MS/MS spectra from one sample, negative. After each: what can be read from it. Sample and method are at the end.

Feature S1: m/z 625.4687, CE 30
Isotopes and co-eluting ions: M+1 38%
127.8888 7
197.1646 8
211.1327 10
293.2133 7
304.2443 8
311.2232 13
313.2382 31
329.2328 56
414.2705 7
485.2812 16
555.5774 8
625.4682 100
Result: Main product ions: 329.2328 C18H33O5-, 313.2382 C18H33O4-, 311.2232 C18H31O4-. Best ion formula, uncertain: C36H65O8-. Confidence 0.51. RT = 2.9 min

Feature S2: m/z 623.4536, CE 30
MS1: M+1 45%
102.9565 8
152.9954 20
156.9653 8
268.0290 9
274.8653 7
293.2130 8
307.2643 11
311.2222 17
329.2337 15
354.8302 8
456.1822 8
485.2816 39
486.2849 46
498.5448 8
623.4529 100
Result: Best ion formula, uncertain: C36H63O8-. This ion alone may not settle the call. RT = 2.9 min

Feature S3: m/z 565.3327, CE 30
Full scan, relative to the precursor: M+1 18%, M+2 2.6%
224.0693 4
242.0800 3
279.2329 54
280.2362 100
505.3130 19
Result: Mass differences fit C2H4O2 to 505.3130. Composition C27H51NO9P-; not identified further. The selected precursor is its M+1 isotope peak. RT = 2.9 min

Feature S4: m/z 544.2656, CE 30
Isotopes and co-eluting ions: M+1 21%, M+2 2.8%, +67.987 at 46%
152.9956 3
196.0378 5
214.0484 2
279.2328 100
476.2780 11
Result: Likely the lipid LPE 18:2 (C23H44NO7P, [M-H+HCOONa]-). This ion alone may not settle the call. Confidence 0.75. RT = 2.9 min

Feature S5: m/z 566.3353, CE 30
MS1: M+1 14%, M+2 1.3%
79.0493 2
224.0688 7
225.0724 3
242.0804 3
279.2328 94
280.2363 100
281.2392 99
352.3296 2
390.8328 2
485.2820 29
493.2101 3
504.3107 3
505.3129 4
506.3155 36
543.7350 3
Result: Mass differences fit C2H4O2 to 506.3155. Composition C27H51NO9P-; not identified further. The selected precursor is its M+2 isotope peak. Confidence 0.94. RT = 2.9 min

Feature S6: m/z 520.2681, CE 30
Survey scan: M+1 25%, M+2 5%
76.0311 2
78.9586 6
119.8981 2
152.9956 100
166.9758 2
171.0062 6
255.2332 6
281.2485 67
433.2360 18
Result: Fragments: 433.2360 C21H38O7P-, 281.2485 C18H33O2-, 152.9956 C3H6O5P-. Ion C24H43NO9P-, likely [M-H]- of C24H44NO9P; structure open. Confidence 0.94. RT = 2.9 min

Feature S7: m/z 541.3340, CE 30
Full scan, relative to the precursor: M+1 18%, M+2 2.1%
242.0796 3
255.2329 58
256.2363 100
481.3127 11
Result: Mass differences fit C2H4O2 to 481.3127. Composition C25H51NO9P-; not identified further. The selected precursor is its M+1 isotope peak. RT = 2.9 min

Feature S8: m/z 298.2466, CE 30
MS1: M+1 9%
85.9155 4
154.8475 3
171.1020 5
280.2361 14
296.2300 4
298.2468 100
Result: Mass differences fit H2O to 280.2361. Composition C18H33O3-; not identified further. The selected precursor is its M+1 isotope peak. RT = 2.9 min

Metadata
Source: Helicoverpa armigera
Mass spectrometer: Thermo Fusion Tribrid Orbitrap
Study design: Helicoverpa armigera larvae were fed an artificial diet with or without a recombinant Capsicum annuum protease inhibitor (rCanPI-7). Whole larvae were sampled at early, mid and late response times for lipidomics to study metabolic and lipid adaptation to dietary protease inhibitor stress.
This injection: time: late response (48 h); medium: artificial diet; treatment: artificial diet (control); method: negative mode; material: whole larvae
Title: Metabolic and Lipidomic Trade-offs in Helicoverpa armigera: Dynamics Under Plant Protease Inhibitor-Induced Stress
